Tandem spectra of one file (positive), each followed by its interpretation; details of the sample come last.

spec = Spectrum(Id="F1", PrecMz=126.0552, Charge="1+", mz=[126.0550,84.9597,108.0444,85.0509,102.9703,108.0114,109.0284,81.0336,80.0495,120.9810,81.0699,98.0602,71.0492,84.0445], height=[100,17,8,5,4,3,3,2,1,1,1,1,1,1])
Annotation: Ion C6H8NO2+, likely [M+H]+ of C6H7NO2; structure open. It comes off at 0.3 min.

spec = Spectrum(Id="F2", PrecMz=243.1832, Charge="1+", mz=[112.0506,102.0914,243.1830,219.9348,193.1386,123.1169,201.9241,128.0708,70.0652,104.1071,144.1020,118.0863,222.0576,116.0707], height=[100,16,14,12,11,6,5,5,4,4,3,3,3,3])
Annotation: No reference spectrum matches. No confident formula. Fragments with one fitting formula: 128.0708 C6H10NO2+, 123.1169 C9H15+, 112.0506 C4H6N3O+, 102.0914 C5H12NO+. It comes off at 0.3 min.

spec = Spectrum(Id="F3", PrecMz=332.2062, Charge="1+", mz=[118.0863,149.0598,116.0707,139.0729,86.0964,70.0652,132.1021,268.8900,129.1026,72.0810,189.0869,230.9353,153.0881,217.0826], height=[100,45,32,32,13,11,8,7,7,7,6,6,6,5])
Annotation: Ion formula probably C16H30NO6+. This scan alone may not settle the call. It comes off at 0.4 min.
Peak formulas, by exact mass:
- m/z 70.0652 C4H8N+
- m/z 72.0810 C4H10N+
- m/z 86.0964 C5H12N+
- m/z 116.0707 C5H10NO2+
- m/z 118.0863 C5H12NO2+
- m/z 132.1021 C6H14NO2+
- m/z 149.0598 C9H9O2+

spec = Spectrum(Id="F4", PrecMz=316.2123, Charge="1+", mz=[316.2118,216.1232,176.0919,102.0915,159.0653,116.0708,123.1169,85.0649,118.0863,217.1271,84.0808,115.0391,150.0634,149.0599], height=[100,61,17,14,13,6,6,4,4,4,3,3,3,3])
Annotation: [M+H]+ of C16H29NO5; best candidate, uncertain: COC(=O)CCC(=O)OCCN1C(C)(C)CC(O)CC1(C)C. It comes off at 0.5 min.
Peak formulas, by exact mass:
- m/z 84.0808 C5H10N+
- m/z 85.0649 C5H9O+
- m/z 102.0915 C5H12NO+
- m/z 115.0391 C5H7O3+
- m/z 116.0708 C5H10NO2+
- m/z 118.0863 C5H12NO2+
- m/z 123.1169 C9H15+
- m/z 149.0599 C9H9O2+
- m/z 159.0653 C7H11O4+
- m/z 176.0919 C7H14NO4+
- m/z 216.1232 C10H18NO4+
- m/z 316.2118 C16H30NO5+ (precursor)
Possible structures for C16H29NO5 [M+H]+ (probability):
- COC(=O)CCC(=O)OCCN1C(C)(C)CC(O)CC1(C)C (63%)
- C=C(CC(=O)OC)OOCCN1C(C)(C)CC(O)CC1(C)C (6%)
- COC(=O)CCC(=O)OCCN1C(C)(C)CCC(O)C1(C)C (3%)
- none of these (28%)

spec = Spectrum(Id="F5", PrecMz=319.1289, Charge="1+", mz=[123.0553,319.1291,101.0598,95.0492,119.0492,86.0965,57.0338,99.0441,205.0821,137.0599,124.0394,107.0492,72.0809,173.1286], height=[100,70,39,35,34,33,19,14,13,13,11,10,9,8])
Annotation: Ion formula probably C16H19N2O5+. This ion alone may not settle the call. It comes off at 0.5 min.
Peak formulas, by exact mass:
- m/z 57.0338 C3H5O+
- m/z 72.0809 C4H10N+
- m/z 86.0965 C5H12N+
- m/z 95.0492 C6H7O+
- m/z 99.0441 C5H7O2+
- m/z 101.0598 C5H9O2+
- m/z 107.0492 C7H7O+
- m/z 119.0492 C8H7O+
- m/z 123.0553 C6H7N2O+
- m/z 124.0394 C6H6NO2+
- m/z 137.0599 C8H9O2+
- m/z 205.0821 C7H13N2O5+
- m/z 319.1291 C16H19N2O5+ (precursor)

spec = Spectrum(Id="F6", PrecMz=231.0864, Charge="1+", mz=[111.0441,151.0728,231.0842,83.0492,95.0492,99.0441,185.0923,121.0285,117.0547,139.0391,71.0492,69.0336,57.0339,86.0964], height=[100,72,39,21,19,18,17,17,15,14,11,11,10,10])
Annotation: Ion formula probably C10H15O6+. It comes off at 0.4 min.
Peak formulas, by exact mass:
- m/z 57.0339 C3H5O+
- m/z 69.0336 C4H5O+
- m/z 71.0492 C4H7O+
- m/z 83.0492 C5H7O+
- m/z 95.0492 C6H7O+
- m/z 99.0441 C5H7O2+
- m/z 111.0441 C6H7O2+
- m/z 117.0547 C5H9O3+
- m/z 121.0285 C7H5O2+
- m/z 139.0391 C7H7O3+ (loss of C3H8O3)
- m/z 231.0842 C10H15O6+ (precursor)

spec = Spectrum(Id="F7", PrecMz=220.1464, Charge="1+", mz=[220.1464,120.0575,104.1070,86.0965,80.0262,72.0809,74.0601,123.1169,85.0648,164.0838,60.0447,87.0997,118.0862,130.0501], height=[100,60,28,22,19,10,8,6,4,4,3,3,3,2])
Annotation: Ion C11H23ClNO+, likely [M+H]+ of C11H22ClNO; structure open. It comes off at 0.3 min.
Peak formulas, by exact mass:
- m/z 60.0447 C2H6NO+
- m/z 72.0809 C4H10N+
- m/z 74.0601 C3H8NO+
- m/z 80.0262 C2H7ClN+
- m/z 85.0648 C5H9O+
- m/z 86.0965 C5H12N+
- m/z 104.1070 C5H14NO+
- m/z 120.0575 C5H11ClN+
- m/z 123.1169 C9H15+ (loss of C2H8ClNO)
- m/z 164.0838 C7H15ClNO+ (loss of C4H8)
- m/z 220.1464 C11H23ClNO+ (precursor)
Possible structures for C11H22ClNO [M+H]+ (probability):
- CC1(C)CC(O)CC(C)(C)N1CCCl (in silico) (13%)
- none of these (87%)

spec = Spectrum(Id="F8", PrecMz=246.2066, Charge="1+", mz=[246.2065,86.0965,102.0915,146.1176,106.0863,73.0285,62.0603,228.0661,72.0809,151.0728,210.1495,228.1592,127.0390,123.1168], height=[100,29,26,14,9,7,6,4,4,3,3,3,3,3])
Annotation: Ion formula probably C13H28NO3+. It comes off at 0.4 min.
Peak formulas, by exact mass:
- m/z 62.0603 C2H8NO+
- m/z 72.0809 C4H10N+
- m/z 73.0285 C3H5O2+
- m/z 86.0965 C5H12N+
- m/z 102.0915 C5H12NO+
- m/z 106.0863 C4H12NO2+
- m/z 123.1168 C9H15+
- m/z 146.1176 C7H16NO2+
- m/z 246.2065 C13H28NO3+ (precursor)
Possible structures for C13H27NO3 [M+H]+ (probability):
- CC1(C)CC(O)CC(C)(C)N1CCOCCO (in silico) (7%)
- CC(C)(O)CON1C(C)(C)CC(O)CC1(C)C (4%)
- none of these (89%)

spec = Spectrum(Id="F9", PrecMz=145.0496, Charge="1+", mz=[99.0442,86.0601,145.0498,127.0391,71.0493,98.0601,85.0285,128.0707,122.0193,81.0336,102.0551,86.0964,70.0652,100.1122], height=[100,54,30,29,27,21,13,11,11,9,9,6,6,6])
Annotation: Composition C6H9O4+; not identified further. This scan alone may not settle the call. It comes off at 0.4 min.
Peak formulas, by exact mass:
- m/z 71.0493 C4H7O+ (loss of C2H2O3)
- m/z 81.0336 C5H5O+ (loss of CH2O2 + H2O)
- m/z 85.0285 C4H5O2+ (loss of C2H4O2)
- m/z 99.0442 C5H7O2+ (loss of CH2O2)
- m/z 127.0391 C6H7O3+ (loss of H2O)
- m/z 145.0498 C6H9O4+ (precursor)

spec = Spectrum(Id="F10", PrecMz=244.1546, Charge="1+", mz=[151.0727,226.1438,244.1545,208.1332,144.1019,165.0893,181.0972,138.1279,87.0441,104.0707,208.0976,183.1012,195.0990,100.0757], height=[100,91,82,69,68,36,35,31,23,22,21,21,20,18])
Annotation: Ion formula probably C12H22NO4+. It comes off at 0.5 min.
Peak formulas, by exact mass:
- m/z 87.0441 C4H7O2+
- m/z 100.0757 C5H10NO+
- m/z 104.0707 C4H10NO2+
- m/z 138.1279 C9H16N+
- m/z 144.1019 C7H14NO2+
- m/z 183.1012 C10H15O3+ (loss of C2H7NO)
- m/z 208.1332 C12H18NO2+ (loss of 2 H2O)
- m/z 226.1438 C12H20NO3+ (loss of H2O)
- m/z 244.1545 C12H22NO4+ (precursor)

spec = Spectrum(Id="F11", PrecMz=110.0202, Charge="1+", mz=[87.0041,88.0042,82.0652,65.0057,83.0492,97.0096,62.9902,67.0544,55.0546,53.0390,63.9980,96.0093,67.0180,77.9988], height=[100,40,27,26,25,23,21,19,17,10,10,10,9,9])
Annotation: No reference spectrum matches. No confident formula. It comes off at 0.4 min.

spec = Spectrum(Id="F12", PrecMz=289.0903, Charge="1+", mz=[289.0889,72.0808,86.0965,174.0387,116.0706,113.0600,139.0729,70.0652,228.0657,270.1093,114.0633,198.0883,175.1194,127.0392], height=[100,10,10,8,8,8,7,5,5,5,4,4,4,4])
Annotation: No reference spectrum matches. No confident formula. Fragments with one fitting formula: 127.0392 C6H7O3+, 116.0706 C5H10NO2+, 113.0600 C6H9O2+, 86.0965 C5H12N+, 72.0808 C4H10N+, 70.0652 C4H8N+. Possible markers: 86.0965 (leucine or isoleucine immonium), 70.0652 (proline immonium). It comes off at 0.4 min.

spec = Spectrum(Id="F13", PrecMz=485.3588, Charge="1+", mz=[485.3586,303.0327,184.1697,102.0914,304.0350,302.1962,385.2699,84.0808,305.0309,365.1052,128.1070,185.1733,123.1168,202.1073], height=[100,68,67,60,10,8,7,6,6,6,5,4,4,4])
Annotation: Ion C26H49N2O6+, likely [M+H]+ of C26H48N2O6; structure open. It comes off at 0.3 min.
Peak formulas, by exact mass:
- m/z 84.0808 C5H10N+
- m/z 102.0914 C5H12NO+
- m/z 123.1168 C9H15+
- m/z 128.1070 C7H14NO+
- m/z 184.1697 C11H22NO+
- m/z 202.1073 C9H16NO4+
- m/z 302.1962 C15H28NO5+
- m/z 385.2699 C20H37N2O5+
- m/z 485.3586 C26H49N2O6+ (precursor)
Possible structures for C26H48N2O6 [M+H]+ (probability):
- CC1(C)CC(OC(=O)CCC(=O)OC2CC(C)(C)N(CCO)C(C)(C)C2)CC(C)(C)N1CCO (31%)
- CC1(C)CC(O)CC(C)(C)N1CCOC(=O)CCC(=O)OCCN1C(C)(C)CC(O)CC1(C)C (in silico) (5%)
- CCON1C(C)(C)CC(OC(=O)CCC(=O)OC2CC(C)(C)N(OCC)C(C)(C)C2)CC1(C)C (4%)
- CC(O)N1C(C)(C)CC(OC(=O)CCC(=O)OC2CC(C)(C)N(C(C)O)C(C)(C)C2)CC1(C)C (3%)
- none of these (57%)

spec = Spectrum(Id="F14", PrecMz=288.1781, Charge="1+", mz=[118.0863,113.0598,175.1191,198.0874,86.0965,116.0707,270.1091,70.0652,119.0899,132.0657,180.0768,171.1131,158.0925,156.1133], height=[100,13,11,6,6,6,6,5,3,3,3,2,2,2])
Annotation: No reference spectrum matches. No confident formula. Fragments with one fitting formula: 118.0863 C5H12NO2+, 86.0965 C5H12N+. It comes off at 0.3 min.

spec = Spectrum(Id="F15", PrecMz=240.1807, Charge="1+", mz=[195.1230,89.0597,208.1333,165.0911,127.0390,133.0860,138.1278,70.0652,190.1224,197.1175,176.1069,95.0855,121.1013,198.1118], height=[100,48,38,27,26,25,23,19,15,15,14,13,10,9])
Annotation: Ion formula probably C10H26NO5+. This scan alone may not settle the call. It comes off at 0.5 min.
Peak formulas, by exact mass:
- m/z 89.0597 C4H9O2+
- m/z 95.0855 C7H11+
- m/z 121.1013 C9H13+
- m/z 195.1230 C8H19O5+ (loss of C2H7N)

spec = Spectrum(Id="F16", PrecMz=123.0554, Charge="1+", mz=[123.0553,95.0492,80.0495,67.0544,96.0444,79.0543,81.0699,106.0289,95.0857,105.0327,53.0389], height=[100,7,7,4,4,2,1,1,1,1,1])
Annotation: Composition C6H7N2O+; not identified further. It comes off at 0.4 min.
Peak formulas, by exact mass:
- m/z 53.0389 C4H5+ (loss of C2H2N2O)
- m/z 67.0544 C5H7+ (loss of CN2O)
- m/z 80.0495 C5H6N+ (loss of HNCO)
- m/z 96.0444 C5H6NO+ (loss of HCN)
- m/z 106.0289 C6H4NO+ (loss of NH3)
- m/z 123.0553 C6H7N2O+ (precursor)

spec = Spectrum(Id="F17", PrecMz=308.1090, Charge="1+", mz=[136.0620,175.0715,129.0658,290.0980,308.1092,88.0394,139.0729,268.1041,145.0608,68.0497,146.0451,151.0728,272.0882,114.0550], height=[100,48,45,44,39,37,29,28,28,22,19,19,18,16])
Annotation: Ion C10H18N3O8+, likely [M+H]+ of C10H17N3O8; structure open. It comes off at 0.3 min.
Peak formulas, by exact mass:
- m/z 68.0497 C4H6N+
- m/z 88.0394 C3H6NO2+
- m/z 114.0550 C5H8NO2+
- m/z 129.0658 C5H9N2O2+
- m/z 145.0608 C5H9N2O3+
- m/z 146.0451 C5H8NO4+
- m/z 175.0715 C6H11N2O4+
- m/z 272.0882 C10H14N3O6+ (loss of 2 H2O)
- m/z 290.0980 C10H16N3O7+ (loss of H2O)
- m/z 308.1092 C10H18N3O8+ (precursor)
Possible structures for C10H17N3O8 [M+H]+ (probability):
- Aspergillomarasmine A, NC(CNC(CNC(CC(=O)O)C(=O)O)C(=O)O)C(=O)O (35%)
- none of these (65%)

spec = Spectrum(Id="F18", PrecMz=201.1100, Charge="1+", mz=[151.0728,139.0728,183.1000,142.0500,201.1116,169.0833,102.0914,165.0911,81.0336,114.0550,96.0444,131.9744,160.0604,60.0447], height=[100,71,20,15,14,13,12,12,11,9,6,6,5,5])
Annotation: Ion C6H13N6O2+, likely [M+H]+ of C6H12N6O2; structure open. This scan alone may not settle the call. It comes off at 0.4 min.
Peak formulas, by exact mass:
- m/z 60.0447 C2H6NO+
- m/z 201.1116 C6H13N6O2+ (precursor)
Possible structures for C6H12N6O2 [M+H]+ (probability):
- COCNc1nc(N)nc(NCO)n1 (17%)
- none of these (83%)

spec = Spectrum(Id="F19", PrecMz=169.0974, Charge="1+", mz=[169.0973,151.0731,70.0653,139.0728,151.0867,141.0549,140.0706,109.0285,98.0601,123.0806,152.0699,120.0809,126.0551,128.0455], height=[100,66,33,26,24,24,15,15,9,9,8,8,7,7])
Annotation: Ion formula probably C8H13N2O2+. It comes off at 0.5 min.

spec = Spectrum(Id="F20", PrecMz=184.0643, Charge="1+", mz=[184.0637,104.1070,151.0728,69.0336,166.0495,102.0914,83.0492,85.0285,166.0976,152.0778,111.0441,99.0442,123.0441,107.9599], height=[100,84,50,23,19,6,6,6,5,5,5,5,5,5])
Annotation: [M+H]+ of C5H13NO4S; best candidate, uncertain: choline sulfate, C[N+](C)(C)CCOS(=O)(=O)[O-]. This scan alone may not settle the call. It comes off at 0.3 min.
Peak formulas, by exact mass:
- m/z 69.0336 C4H5O+
- m/z 83.0492 C5H7O+
- m/z 85.0285 C4H5O2+ (loss of CH9NO2S)
- m/z 99.0442 C5H7O2+ (loss of H7NO2S)
- m/z 102.0914 C5H12NO+ (loss of H2O3S)
- m/z 104.1070 C5H14NO+ (loss of SO3)
- m/z 184.0637 C5H14NO4S+ (precursor)
Possible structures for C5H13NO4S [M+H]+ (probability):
- choline sulfate, C[N+](C)(C)CCOS(=O)(=O)[O-] (66%)
- none of these (34%)

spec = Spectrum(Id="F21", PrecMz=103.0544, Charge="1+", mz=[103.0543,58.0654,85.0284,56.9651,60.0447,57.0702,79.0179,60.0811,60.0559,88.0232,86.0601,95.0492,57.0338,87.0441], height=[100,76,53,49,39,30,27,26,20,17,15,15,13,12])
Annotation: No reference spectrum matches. No confident formula. It comes off at 0.5 min.

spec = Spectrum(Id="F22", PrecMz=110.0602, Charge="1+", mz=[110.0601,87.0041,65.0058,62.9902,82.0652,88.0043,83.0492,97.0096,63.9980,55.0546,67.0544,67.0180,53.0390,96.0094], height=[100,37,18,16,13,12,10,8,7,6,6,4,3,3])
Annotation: Composition C6H8NO+; not identified further. It comes off at 0.5 min.

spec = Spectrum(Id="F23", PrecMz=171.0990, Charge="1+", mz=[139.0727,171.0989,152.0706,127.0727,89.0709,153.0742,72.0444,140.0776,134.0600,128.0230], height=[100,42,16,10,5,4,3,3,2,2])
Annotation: [M+H]+ of C5H10N6O, probably 2-N-(methoxymethyl)-1,3,5-triazine-2,4,6-triamine, COCNc1nc(N)nc(N)n1. It comes off at 0.3 min.
Peak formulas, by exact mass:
- m/z 89.0709 C3H9N2O+ (loss of C2H2N4)
- m/z 171.0989 C5H11N6O+ (precursor)
Possible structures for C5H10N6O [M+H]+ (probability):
- 2-N-(methoxymethyl)-1,3,5-triazine-2,4,6-triamine, COCNc1nc(N)nc(N)n1 (73%)
- none of these (27%)

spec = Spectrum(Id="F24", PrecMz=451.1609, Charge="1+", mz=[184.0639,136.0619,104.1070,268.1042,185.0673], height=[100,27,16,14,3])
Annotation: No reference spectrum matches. No confident formula. Fragments with one fitting formula: 136.0619 C5H6N5+, 104.1070 C5H14NO+. Possible markers: 136.0619 (protonated adenine), 104.1070 (choline). It comes off at 0.3 min.

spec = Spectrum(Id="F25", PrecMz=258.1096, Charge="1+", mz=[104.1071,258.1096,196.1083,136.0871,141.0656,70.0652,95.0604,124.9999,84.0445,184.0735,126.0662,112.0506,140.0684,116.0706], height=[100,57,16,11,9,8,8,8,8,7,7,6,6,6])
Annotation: Ion formula probably C8H21NO6P+. This scan alone may not settle the call. It comes off at 0.3 min.
Peak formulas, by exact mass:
- m/z 70.0652 C4H8N+
- m/z 84.0445 C4H6NO+
- m/z 104.1071 C5H14NO+
- m/z 116.0706 C5H10NO2+
- m/z 124.9999 C2H6O4P+
- m/z 184.0735 C5H15NO4P+ (loss of C3H6O2)
- m/z 258.1096 C8H21NO6P+ (precursor)

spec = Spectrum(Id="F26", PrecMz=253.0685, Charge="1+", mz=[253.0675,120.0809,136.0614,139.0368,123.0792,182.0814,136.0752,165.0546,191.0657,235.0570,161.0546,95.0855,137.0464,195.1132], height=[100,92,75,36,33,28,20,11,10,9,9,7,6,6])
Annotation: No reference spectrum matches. No confident formula. Mass differences fit H2O to 235.0570. Fragments with one fitting formula: 95.0855 C7H11+. It comes off at 0.5 min.

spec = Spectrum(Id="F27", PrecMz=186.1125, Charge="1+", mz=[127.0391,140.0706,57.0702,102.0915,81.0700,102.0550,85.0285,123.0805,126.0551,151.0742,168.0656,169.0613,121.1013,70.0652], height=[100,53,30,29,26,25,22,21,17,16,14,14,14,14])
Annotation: Ion C9H16NO3+, likely [M+H]+ of C9H15NO3; structure open. This scan alone may not settle the call. It comes off at 0.4 min.
Peak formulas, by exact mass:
- m/z 57.0702 C4H9+
- m/z 70.0652 C4H8N+
- m/z 81.0700 C6H9+
- m/z 85.0285 C4H5O2+
- m/z 102.0550 C4H8NO2+ (loss of C5H8O)
- m/z 102.0915 C5H12NO+ (loss of C4H4O2)
- m/z 123.0805 C8H11O+ (loss of CH5NO2)
- m/z 126.0551 C6H8NO2+ (loss of C3H8O)
- m/z 127.0391 C6H7O3+ (loss of C3H9N)
- m/z 140.0706 C7H10NO2+ (loss of C2H6O)

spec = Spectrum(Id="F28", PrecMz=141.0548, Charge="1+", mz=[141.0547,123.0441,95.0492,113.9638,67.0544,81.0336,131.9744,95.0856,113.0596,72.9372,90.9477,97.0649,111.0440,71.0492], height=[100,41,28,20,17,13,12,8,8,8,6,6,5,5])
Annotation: Ion C7H9O3+, likely [M+H]+ of C7H8O3; structure open. It comes off at 0.5 min.
Peak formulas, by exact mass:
- m/z 67.0544 C5H7+ (loss of C2H2O3)
- m/z 71.0492 C4H7O+ (loss of C3H2O2)
- m/z 81.0336 C5H5O+ (loss of C2H4O2)
- m/z 95.0492 C6H7O+ (loss of CH2O2)
- m/z 97.0649 C6H9O+ (loss of CO2)
- m/z 111.0440 C6H7O2+ (loss of CH2O)
- m/z 113.0596 C6H9O2+ (loss of CO)
- m/z 123.0441 C7H7O2+ (loss of H2O)
- m/z 141.0547 C7H9O3+ (precursor)

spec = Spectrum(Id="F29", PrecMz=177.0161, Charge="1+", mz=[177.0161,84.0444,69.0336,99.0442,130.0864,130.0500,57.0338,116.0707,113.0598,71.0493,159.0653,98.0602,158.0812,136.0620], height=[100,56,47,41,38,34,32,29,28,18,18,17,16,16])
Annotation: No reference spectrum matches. No confident formula. Fragments with one fitting formula: 69.0336 C4H5O+, 57.0338 C3H5O+. It comes off at 0.4 min.

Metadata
Instrument: Q Exactive
Sample: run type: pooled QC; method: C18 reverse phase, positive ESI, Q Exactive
Project: Chemical and Genetic Fungal Diversity
Keywords: LCMS, ALTERNARIA
MassIVE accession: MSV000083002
